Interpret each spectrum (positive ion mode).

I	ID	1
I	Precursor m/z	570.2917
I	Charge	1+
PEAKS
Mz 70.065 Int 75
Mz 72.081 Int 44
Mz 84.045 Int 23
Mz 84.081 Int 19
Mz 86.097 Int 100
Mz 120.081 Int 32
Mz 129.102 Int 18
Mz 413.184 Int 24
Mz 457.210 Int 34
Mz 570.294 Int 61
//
Small ions: 129.102 C6H13N2O+, 120.081 C8H10N+, 86.097 C5H12N+, 84.081 C5H10N+, 84.045 C4H6NO+, 72.081 C4H10N+, 70.065 C4H8N+. Often a marker: 120.081 (phenylalanine immonium), 86.097 (leucine or isoleucine immonium), 84.081 (lysine or pipecolate immonium); isomers are possible. Tentative formulas, best first: C29H40N5O7+ (score 0.09, explains 95%). Eluted at 195 s.

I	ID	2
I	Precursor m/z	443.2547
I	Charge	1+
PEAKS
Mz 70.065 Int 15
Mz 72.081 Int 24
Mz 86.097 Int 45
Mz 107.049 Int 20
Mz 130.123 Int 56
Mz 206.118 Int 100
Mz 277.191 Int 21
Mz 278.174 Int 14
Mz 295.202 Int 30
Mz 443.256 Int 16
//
Likely formula C25H34N2O5 ([M+H]+, ion C25H35N2O5+). A better scan would help confirm this. Eluted at 196 s.
Peaks:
- m/z 70.065 C4H8N+
- m/z 72.081 C4H10N+
- m/z 86.097 C5H12N+
- m/z 107.049 C7H7O+
- m/z 130.123 C7H16NO+
- m/z 206.118 C12H16NO2+
- m/z 277.191 C16H25N2O2+ (loss of C9H10O3)
- m/z 278.174 C16H24NO3+ (loss of C9H11NO2)
- m/z 295.202 C16H27N2O3+ (loss of C9H8O2)
- m/z 443.256 C25H35N2O5+ precursor
Chance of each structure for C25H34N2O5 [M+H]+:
- O=C(CCc1ccc(O)cc1)NCCCN(CCCCO)C(=O)CCc1ccc(O)cc1 (in silico) 0.13
- other 0.87

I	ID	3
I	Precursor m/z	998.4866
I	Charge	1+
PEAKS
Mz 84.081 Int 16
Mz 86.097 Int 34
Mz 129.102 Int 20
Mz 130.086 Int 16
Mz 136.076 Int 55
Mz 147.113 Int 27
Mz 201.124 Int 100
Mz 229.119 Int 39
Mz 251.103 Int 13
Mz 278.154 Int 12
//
Likely formula C44H71N9O15S ([M+H]+, ion C44H72N9O15S+). Likely class: Polypeptides. Eluted at 196 s.
Peaks:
- m/z 84.081 C5H10N+
- m/z 86.097 C5H12N+
- m/z 129.102 C6H13N2O+
- m/z 130.086 C6H12NO2+
- m/z 136.076 C8H10NO+
- m/z 147.113 C6H15N2O2+
- m/z 201.124 C9H17N2O3+
Chance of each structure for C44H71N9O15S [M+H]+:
- CSCCC(NC(=O)C(CC(C)C)NC(=O)C(Cc1ccc(O)cc1)NC(=O)C(CC(=O)O)NC(=O)C(NC(=O)C(CC(C)C)NC(=O)C(N)CC(=O)O)C(C)O)C(=O)NC(CCCCN)C(=O)O (in silico) 0.10
- other 0.90

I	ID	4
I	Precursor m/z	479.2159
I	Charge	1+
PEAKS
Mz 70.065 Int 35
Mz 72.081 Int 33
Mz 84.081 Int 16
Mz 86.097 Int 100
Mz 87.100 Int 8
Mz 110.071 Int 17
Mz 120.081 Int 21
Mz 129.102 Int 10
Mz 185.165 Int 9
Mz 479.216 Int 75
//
Small ions: 129.102 C6H13N2O+, 120.081 C8H10N+, 110.071 C5H8N3+, 86.097 C5H12N+, 84.081 C5H10N+, 72.081 C4H10N+, 70.065 C4H8N+. Often a marker: 120.081 (phenylalanine immonium), 110.071 (histidine immonium), 86.097 (leucine or isoleucine immonium); isomers are possible. Eluted at 197 s.

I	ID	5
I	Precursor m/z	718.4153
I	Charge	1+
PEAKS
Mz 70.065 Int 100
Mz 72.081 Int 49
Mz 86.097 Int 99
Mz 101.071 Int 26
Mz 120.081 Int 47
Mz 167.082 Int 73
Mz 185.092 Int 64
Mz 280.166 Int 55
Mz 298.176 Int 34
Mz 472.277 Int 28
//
Likely formula C35H55N7O9 ([M+H]+, ion C35H56N7O9+). Eluted at 198 s.
Peaks:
- m/z 70.065 C4H8N+
- m/z 72.081 C4H10N+
- m/z 86.097 C5H12N+
- m/z 101.071 C4H9N2O+
- m/z 120.081 C8H10N+
- m/z 167.082 C8H11N2O2+
- m/z 185.092 C8H13N2O3+
- m/z 280.166 C14H22N3O3+
- m/z 472.277 C21H38N5O7+

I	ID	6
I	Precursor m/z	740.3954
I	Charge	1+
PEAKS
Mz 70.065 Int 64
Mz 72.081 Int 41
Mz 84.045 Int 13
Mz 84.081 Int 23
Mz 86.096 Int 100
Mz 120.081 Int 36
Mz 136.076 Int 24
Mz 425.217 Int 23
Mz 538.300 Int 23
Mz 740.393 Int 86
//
Tentative composition C35H55N7NaO9+. Another ion of the same compound would help confirm this. Eluted at 198 s.
Peaks:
- m/z 70.065 C4H8N+
- m/z 72.081 C4H10N+
- m/z 84.045 C4H6NO+
- m/z 84.081 C5H10N+
- m/z 86.096 C5H12N+
- m/z 120.081 C8H10N+
- m/z 136.076 C8H10NO+
- m/z 740.393 C35H55N7NaO9+ precursor

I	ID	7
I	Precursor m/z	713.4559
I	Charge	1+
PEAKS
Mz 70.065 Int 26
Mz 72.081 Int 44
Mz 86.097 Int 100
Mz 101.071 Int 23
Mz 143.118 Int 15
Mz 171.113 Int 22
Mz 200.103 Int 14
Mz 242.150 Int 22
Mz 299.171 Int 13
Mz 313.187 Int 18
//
Tentative composition C33H61N8O9+. Eluted at 198 s.
Peaks:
- m/z 70.065 C4H8N+
- m/z 72.081 C4H10N+
- m/z 86.097 C5H12N+
- m/z 101.071 C4H9N2O+
- m/z 143.118 C7H15N2O+
- m/z 171.113 C8H15N2O2+
- m/z 200.103 C8H14N3O3+
- m/z 242.150 C11H20N3O3+

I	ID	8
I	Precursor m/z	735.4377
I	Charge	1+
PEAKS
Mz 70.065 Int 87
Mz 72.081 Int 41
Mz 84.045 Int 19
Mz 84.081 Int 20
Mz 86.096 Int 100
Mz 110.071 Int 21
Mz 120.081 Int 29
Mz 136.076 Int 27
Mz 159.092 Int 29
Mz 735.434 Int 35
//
Tentative composition C35H59N8O9+. Another ion of the same compound would help confirm this. Eluted at 198 s.
Peaks:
- m/z 70.065 C4H8N+
- m/z 72.081 C4H10N+
- m/z 84.045 C4H6NO+
- m/z 84.081 C5H10N+
- m/z 86.096 C5H12N+
- m/z 110.071 C5H8N3+
- m/z 120.081 C8H10N+
- m/z 136.076 C8H10NO+
- m/z 159.092 C10H11N2+
- m/z 735.434 C35H59N8O9+ precursor

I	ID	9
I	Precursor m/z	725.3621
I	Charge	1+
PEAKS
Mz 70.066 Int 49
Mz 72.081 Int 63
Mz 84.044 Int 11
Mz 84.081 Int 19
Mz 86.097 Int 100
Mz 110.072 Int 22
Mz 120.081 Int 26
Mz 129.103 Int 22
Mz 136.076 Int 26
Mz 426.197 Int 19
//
Small ions: 136.076 C8H10NO+, 129.103 C6H13N2O+, 120.081 C8H10N+, 86.097 C5H12N+, 84.081 C5H10N+, 84.044 C4H6NO+, 72.081 C4H10N+, 70.066 C4H8N+. Often a marker: 136.076 (tyrosine immonium), 120.081 (phenylalanine immonium), 86.097 (leucine or isoleucine immonium); isomers are possible. Eluted at 199 s.

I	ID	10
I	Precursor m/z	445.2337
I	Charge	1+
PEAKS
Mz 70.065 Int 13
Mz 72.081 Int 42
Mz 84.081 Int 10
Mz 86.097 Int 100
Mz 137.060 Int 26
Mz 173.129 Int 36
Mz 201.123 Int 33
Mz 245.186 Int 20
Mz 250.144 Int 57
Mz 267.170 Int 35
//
[M+H]+ of C24H32N2O6; best candidate, uncertain: JBIR-94, COc1cc(CCC(=O)NCCCCNC(=O)CCc2ccc(O)c(OC)c2)ccc1O. Likely class: Phenols. Eluted at 199 s.
Peaks:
- m/z 70.065 C4H8N+
- m/z 72.081 C4H10N+
- m/z 84.081 C5H10N+
- m/z 86.097 C5H12N+
- m/z 137.060 C8H9O2+
- m/z 173.129 C8H17N2O2+
- m/z 201.123 C9H17N2O3+
- m/z 245.186 C12H25N2O3+
- m/z 250.144 C14H20NO3+ (loss of C10H13NO3)
- m/z 267.170 C14H23N2O3+ (loss of C10H10O3)
Chance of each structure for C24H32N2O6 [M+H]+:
- JBIR-94, COc1cc(CCC(=O)NCCCCNC(=O)CCc2ccc(O)c(OC)c2)ccc1O 0.60
- COc1ccc(CCC(=O)NCCCCNC(=O)CCc2ccc(OC)c(O)c2)cc1O (in silico) 0.03
- other 0.37

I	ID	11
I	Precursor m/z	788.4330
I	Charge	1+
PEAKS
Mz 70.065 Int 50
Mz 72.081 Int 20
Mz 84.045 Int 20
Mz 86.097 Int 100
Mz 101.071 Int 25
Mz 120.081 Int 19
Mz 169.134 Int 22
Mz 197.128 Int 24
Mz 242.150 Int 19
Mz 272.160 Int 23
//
Likely formula C37H57N9O10 ([M+H]+, ion C37H58N9O10+). Likely class: Polypeptides. Eluted at 200 s.
Peaks:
- m/z 70.065 C4H8N+
- m/z 72.081 C4H10N+
- m/z 84.045 C4H6NO+
- m/z 86.097 C5H12N+
- m/z 101.071 C4H9N2O+
- m/z 120.081 C8H10N+
- m/z 169.134 C9H17N2O+
- m/z 197.128 C10H17N2O2+
- m/z 242.150 C11H20N3O3+
- m/z 272.160 C12H22N3O4+

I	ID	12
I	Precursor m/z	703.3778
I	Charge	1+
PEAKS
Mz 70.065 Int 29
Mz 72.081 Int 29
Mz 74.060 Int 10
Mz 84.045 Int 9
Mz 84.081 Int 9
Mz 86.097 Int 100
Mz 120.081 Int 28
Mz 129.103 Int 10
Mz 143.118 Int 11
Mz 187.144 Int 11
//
Small ions: 143.118 C7H15N2O+, 129.103 C6H13N2O+, 120.081 C8H10N+, 86.097 C5H12N+, 84.081 C5H10N+, 84.045 C4H6NO+, 74.060 C3H8NO+, 72.081 C4H10N+, 70.065 C4H8N+. Often a marker: 120.081 (phenylalanine immonium), 86.097 (leucine or isoleucine immonium), 70.065 (proline immonium); isomers are possible. Eluted at 200 s.

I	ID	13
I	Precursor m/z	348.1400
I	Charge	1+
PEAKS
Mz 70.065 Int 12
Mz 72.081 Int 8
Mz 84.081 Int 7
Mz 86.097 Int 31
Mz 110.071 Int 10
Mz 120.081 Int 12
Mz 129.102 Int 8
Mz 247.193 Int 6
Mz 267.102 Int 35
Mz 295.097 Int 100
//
Tentative composition C13H22N3O8+. This spectrum alone may not be enough to confirm it. Some main peaks are unassigned, so the spectrum may be mixed. Eluted at 201 s.

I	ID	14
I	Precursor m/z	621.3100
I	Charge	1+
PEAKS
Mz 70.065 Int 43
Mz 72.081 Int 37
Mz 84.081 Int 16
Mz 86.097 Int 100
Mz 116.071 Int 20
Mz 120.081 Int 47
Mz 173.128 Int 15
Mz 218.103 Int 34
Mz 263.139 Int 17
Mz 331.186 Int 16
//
Tentative composition C30H45N4O10+. Another ion of the same compound would help confirm this. Eluted at 202 s.
Peaks:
- m/z 70.065 C4H8N+
- m/z 72.081 C4H10N+
- m/z 84.081 C5H10N+
- m/z 86.097 C5H12N+
- m/z 116.071 C5H10NO2+
- m/z 120.081 C8H10N+
- m/z 173.128 C8H17N2O2+
- m/z 218.103 C9H16NO5+
- m/z 263.139 C14H19N2O3+
- m/z 331.186 C15H27N2O6+

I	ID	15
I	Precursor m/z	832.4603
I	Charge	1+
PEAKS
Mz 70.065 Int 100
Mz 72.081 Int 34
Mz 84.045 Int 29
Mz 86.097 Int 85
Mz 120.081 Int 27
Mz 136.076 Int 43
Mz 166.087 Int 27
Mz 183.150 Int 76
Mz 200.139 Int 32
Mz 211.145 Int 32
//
Small ions: 166.087 C9H12NO2+, 136.076 C8H10NO+, 120.081 C8H10N+, 86.097 C5H12N+, 84.045 C4H6NO+, 72.081 C4H10N+, 70.065 C4H8N+. Often a marker: 136.076 (tyrosine immonium), 120.081 (phenylalanine immonium), 86.097 (leucine or isoleucine immonium); isomers are possible. Eluted at 202 s.

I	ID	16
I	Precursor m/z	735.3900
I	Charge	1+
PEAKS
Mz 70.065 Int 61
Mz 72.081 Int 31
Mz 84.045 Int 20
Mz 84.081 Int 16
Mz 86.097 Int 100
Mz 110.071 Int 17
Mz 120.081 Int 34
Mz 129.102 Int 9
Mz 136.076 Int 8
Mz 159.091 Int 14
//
Small ions: 159.091 C10H11N2+, 136.076 C8H10NO+, 129.102 C6H13N2O+, 120.081 C8H10N+, 110.071 C5H8N3+, 86.097 C5H12N+, 84.081 C5H10N+, 84.045 C4H6NO+, 72.081 C4H10N+, 70.065 C4H8N+. Often a marker: 120.081 (phenylalanine immonium), 110.071 (histidine immonium), 86.097 (leucine or isoleucine immonium); isomers are possible. Eluted at 204 s.

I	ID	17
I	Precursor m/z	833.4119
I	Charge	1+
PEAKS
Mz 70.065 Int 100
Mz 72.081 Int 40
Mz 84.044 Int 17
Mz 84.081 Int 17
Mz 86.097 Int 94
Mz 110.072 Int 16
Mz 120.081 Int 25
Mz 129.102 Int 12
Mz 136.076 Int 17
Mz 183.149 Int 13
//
Small ions: 136.076 C8H10NO+, 129.102 C6H13N2O+, 120.081 C8H10N+, 86.097 C5H12N+, 84.081 C5H10N+, 84.044 C4H6NO+, 72.081 C4H10N+, 70.065 C4H8N+. Often a marker: 136.076 (tyrosine immonium), 120.081 (phenylalanine immonium), 86.097 (leucine or isoleucine immonium); isomers are possible. Eluted at 207 s.

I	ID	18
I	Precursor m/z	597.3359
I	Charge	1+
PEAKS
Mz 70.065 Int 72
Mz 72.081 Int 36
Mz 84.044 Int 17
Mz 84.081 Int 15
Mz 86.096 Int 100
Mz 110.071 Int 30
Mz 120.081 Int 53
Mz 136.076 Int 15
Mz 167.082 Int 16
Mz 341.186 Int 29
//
Small ions: 167.082 C8H11N2O2+, 136.076 C8H10NO+, 120.081 C8H10N+, 110.071 C5H8N3+, 86.096 C5H12N+, 84.081 C5H10N+, 84.044 C4H6NO+, 72.081 C4H10N+, 70.065 C4H8N+. Often a marker: 120.081 (phenylalanine immonium), 110.071 (histidine immonium), 86.096 (leucine or isoleucine immonium); isomers are possible. Eluted at 207 s.

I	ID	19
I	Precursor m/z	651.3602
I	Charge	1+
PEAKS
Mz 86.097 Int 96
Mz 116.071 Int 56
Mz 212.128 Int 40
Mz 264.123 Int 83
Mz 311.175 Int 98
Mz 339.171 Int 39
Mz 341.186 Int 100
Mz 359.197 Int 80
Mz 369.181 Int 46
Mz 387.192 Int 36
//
Tentative composition C32H51N4O10+. Eluted at 208 s.
Peaks:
- m/z 86.097 C5H12N+
- m/z 116.071 C5H10NO2+
- m/z 212.128 C11H18NO3+
- m/z 264.123 C14H18NO4+
- m/z 311.175 C19H23N2O2+
- m/z 339.171 C20H23N2O3+
- m/z 341.186 C20H25N2O3+
- m/z 359.197 C20H27N2O4+
- m/z 369.181 C21H25N2O4+
- m/z 387.192 C21H27N2O5+

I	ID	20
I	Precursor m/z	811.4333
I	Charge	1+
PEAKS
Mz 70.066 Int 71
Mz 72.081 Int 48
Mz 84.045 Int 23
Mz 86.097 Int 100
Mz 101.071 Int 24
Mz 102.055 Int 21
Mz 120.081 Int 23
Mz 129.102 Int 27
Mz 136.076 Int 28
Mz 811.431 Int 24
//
Likely formula C38H60N8O10 ([M+Na]+, ion C38H60N8NaO10+). Likely class: Polypeptides. Another ion of the same compound would help confirm this. Eluted at 208 s.
Peaks:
- m/z 70.066 C4H8N+
- m/z 72.081 C4H10N+
- m/z 84.045 C4H6NO+
- m/z 86.097 C5H12N+
- m/z 101.071 C4H9N2O+
- m/z 102.055 C4H8NO2+
- m/z 120.081 C8H10N+
- m/z 129.102 C6H13N2O+
- m/z 136.076 C8H10NO+
- m/z 811.431 C38H60N8NaO10+ precursor

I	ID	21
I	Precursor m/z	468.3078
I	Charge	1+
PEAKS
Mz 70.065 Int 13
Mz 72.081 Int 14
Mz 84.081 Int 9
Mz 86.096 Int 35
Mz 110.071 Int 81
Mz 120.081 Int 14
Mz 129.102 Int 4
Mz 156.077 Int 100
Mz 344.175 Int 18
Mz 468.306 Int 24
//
Tentative composition C24H42N3O6+. A better scan would help confirm this. Eluted at 211 s.
Peaks:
- m/z 70.065 C4H8N+
- m/z 72.081 C4H10N+
- m/z 84.081 C5H10N+
- m/z 86.096 C5H12N+
- m/z 110.071 C5H8N3+
- m/z 120.081 C8H10N+
- m/z 129.102 C6H13N2O+
- m/z 156.077 C6H10N3O2+
- m/z 468.306 C24H42N3O6+ precursor

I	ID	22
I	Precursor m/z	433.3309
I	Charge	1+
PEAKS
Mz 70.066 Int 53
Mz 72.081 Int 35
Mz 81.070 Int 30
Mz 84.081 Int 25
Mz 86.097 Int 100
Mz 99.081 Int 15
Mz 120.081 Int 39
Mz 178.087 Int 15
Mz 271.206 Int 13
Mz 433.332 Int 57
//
Small ions: 120.081 C8H10N+, 99.081 C6H11O+, 86.097 C5H12N+, 84.081 C5H10N+, 81.070 C6H9+, 72.081 C4H10N+, 70.066 C4H8N+. Often a marker: 120.081 (phenylalanine immonium), 86.097 (leucine or isoleucine immonium), 84.081 (lysine or pipecolate immonium); isomers are possible. Eluted at 211 s.

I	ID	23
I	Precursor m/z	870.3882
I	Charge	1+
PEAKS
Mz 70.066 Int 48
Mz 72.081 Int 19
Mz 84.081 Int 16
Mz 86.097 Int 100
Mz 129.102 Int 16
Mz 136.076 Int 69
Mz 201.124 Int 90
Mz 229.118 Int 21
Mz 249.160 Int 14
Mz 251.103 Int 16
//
Tentative composition C38H60N7O14S+. Eluted at 213 s.
Peaks:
- m/z 70.066 C4H8N+
- m/z 72.081 C4H10N+
- m/z 84.081 C5H10N+
- m/z 86.097 C5H12N+
- m/z 129.102 C6H13N2O+
- m/z 136.076 C8H10NO+
- m/z 201.124 C9H17N2O3+
- m/z 229.118 C10H17N2O4+
- m/z 249.160 C14H21N2O2+

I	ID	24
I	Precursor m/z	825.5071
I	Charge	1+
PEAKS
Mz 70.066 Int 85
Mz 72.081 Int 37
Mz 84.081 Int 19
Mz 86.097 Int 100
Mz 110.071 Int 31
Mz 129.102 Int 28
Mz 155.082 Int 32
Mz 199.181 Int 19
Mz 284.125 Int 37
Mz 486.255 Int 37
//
Tentative composition C39H69N8O11+. A better scan would help confirm this. Eluted at 215 s.
Peaks:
- m/z 70.066 C4H8N+
- m/z 72.081 C4H10N+
- m/z 84.081 C5H10N+
- m/z 86.097 C5H12N+
- m/z 110.071 C5H8N3+
- m/z 129.102 C6H13N2O+
- m/z 155.082 C7H11N2O2+
- m/z 199.181 C11H23N2O+
- m/z 486.255 C21H36N5O8+

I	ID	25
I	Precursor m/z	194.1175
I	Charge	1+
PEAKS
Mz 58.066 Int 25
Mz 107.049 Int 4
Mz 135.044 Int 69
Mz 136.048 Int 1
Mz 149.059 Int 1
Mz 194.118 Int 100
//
[M]+ of C11H16NO2; best candidate, uncertain: (4-carboxyphenyl)methyl-trimethylazanium, C[N+](C)(C)Cc1ccc(C(=O)O)cc1. Eluted at 216 s.
Peaks:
- m/z 58.066 C3H8N+ (loss of C8H8O2)
- m/z 107.049 C7H7O+ (loss of C4H9NO)
- m/z 135.044 C8H7O2+ (loss of C3H9N)
- m/z 194.118 C11H16NO2+ precursor
Chance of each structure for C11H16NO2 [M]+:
- (4-carboxyphenyl)methyl-trimethylazanium, C[N+](C)(C)Cc1ccc(C(=O)O)cc1 0.58
- (3-carboxyphenyl)methyl-trimethylazanium, C[N+](C)(C)Cc1cccc(C(=O)O)c1 0.06
- other 0.36

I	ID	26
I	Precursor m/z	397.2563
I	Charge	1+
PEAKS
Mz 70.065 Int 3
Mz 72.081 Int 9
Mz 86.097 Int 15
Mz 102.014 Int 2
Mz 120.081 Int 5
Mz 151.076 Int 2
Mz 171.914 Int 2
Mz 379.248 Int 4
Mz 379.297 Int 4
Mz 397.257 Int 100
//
Small ions: 151.076 C9H11O2+, 120.081 C8H10N+, 86.097 C5H12N+, 72.081 C4H10N+, 70.065 C4H8N+. Often a marker: 120.081 (phenylalanine immonium), 86.097 (leucine or isoleucine immonium), 70.065 (proline immonium); isomers are possible. Eluted at 217 s.

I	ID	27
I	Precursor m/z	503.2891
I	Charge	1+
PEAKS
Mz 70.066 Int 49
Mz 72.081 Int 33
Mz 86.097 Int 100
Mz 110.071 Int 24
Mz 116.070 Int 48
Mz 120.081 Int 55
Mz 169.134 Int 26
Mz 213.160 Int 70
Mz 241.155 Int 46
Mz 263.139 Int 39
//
Likely formula C26H38N4O6 ([M+H]+, ion C26H39N4O6+). Eluted at 217 s.
Peaks:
- m/z 70.066 C4H8N+
- m/z 72.081 C4H10N+
- m/z 86.097 C5H12N+
- m/z 110.071 C5H8N3+
- m/z 116.070 C5H10NO2+
- m/z 120.081 C8H10N+
- m/z 169.134 C9H17N2O+
- m/z 213.160 C11H21N2O2+
- m/z 241.155 C12H21N2O3+
- m/z 263.139 C14H19N2O3+

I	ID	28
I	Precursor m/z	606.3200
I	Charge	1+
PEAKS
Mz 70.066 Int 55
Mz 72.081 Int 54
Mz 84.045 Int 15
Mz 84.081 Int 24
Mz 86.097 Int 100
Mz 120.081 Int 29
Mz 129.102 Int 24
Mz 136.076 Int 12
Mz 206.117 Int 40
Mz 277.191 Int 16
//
Small ions: 136.076 C8H10NO+, 120.081 C8H10N+, 86.097 C5H12N+, 84.081 C5H10N+, 84.045 C4H6NO+, 72.081 C4H10N+, 70.066 C4H8N+. Often a marker: 120.081 (phenylalanine immonium), 86.097 (leucine or isoleucine immonium), 84.081 (lysine or pipecolate immonium); isomers are possible. Tentative formulas, best first: C31H48N3O7S+ (score 0.19, explains 100%). Eluted at 218 s.

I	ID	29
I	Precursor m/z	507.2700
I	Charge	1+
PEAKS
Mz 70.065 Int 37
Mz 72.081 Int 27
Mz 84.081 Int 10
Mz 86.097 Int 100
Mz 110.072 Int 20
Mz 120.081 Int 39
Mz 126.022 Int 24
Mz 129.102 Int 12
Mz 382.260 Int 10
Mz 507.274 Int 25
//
Small ions: 129.102 C6H13N2O+, 120.081 C8H10N+, 86.097 C5H12N+, 84.081 C5H10N+, 72.081 C4H10N+, 70.065 C4H8N+. Often a marker: 120.081 (phenylalanine immonium), 86.097 (leucine or isoleucine immonium), 70.065 (proline immonium); isomers are possible. Tentative formulas, best first: C26H39N2O8+ (score 0.45, explains 90%). Eluted at 218 s.

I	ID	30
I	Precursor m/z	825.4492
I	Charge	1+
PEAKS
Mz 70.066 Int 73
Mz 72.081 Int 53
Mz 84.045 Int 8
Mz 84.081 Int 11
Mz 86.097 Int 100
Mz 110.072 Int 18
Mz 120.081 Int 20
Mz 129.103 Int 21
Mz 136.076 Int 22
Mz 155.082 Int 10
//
Tentative composition C41H61N8O10+. A better scan would help confirm this. Eluted at 218 s.
Peaks:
- m/z 70.066 C4H8N+
- m/z 72.081 C4H10N+
- m/z 84.045 C4H6NO+
- m/z 84.081 C5H10N+
- m/z 86.097 C5H12N+
- m/z 110.072 C5H8N3+
- m/z 120.081 C8H10N+
- m/z 129.103 C6H13N2O+
- m/z 136.076 C8H10NO+
- m/z 155.082 C7H11N2O2+

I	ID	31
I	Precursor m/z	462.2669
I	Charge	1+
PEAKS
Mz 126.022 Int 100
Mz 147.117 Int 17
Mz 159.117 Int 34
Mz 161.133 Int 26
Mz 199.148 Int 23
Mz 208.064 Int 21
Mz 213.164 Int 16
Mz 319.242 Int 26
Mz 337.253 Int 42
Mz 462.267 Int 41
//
Tentative composition C26H40NO4S+. Eluted at 219 s.
Peaks:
- m/z 126.022 C2H8NO3S+
- m/z 147.117 C11H15+
- m/z 159.117 C12H15+
- m/z 161.133 C12H17+
- m/z 199.148 C15H19+
- m/z 208.064 C7H14NO4S+
- m/z 213.164 C16H21+
- m/z 319.242 C24H31+ (loss of C2H9NO4S)
- m/z 337.253 C24H33O+ (loss of C2H7NO3S)
- m/z 462.267 C26H40NO4S+ precursor

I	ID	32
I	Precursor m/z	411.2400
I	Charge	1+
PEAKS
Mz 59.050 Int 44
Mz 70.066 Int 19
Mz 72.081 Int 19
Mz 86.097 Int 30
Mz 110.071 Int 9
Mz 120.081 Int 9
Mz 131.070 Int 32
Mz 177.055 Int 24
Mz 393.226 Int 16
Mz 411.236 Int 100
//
Small ions: 131.070 C6H11O3+, 120.081 C8H10N+, 110.071 C5H8N3+, 86.097 C5H12N+, 72.081 C4H10N+, 70.066 C4H8N+, 59.050 C3H7O+. Often a marker: 120.081 (phenylalanine immonium), 110.071 (histidine immonium), 86.097 (leucine or isoleucine immonium); isomers are possible. Tentative formulas, best first: C21H36N2O4P+ (score 0.28, explains 70%); C22H36ClN2O3+ (score 0.08, explains 70%). Eluted at 219 s.

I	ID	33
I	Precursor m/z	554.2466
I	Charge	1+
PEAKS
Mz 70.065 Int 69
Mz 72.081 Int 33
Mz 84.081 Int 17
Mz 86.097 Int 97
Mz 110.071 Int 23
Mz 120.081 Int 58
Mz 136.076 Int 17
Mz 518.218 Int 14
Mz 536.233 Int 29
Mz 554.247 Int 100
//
Small ions: 136.076 C8H10NO+, 120.081 C8H10N+, 110.071 C5H8N3+, 86.097 C5H12N+, 84.081 C5H10N+, 72.081 C4H10N+, 70.065 C4H8N+. Often a marker: 136.076 (tyrosine immonium), 120.081 (phenylalanine immonium), 110.071 (histidine immonium); isomers are possible. Eluted at 220 s.

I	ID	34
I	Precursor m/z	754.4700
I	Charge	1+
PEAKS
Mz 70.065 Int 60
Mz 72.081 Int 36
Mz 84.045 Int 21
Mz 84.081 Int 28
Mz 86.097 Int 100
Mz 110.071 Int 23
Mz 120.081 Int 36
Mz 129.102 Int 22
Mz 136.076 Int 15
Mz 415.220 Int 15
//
Likely formula C36H63N7O10 ([M+H]+, ion C36H64N7O10+). A better scan would help confirm this. Eluted at 221 s.
Peaks:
- m/z 70.065 C4H8N+
- m/z 72.081 C4H10N+
- m/z 84.045 C4H6NO+
- m/z 84.081 C5H10N+
- m/z 86.097 C5H12N+
- m/z 110.071 C5H8N3+
- m/z 120.081 C8H10N+
- m/z 129.102 C6H13N2O+
- m/z 136.076 C8H10NO+
- m/z 415.220 C18H31N4O7+

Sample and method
Organism: Mus musculus
Instrument: Q Exactive
This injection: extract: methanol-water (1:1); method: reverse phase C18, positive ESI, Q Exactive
Dataset: ABX 3D Mouse Plates 1-16
Tags: 3DMouse
MassIVE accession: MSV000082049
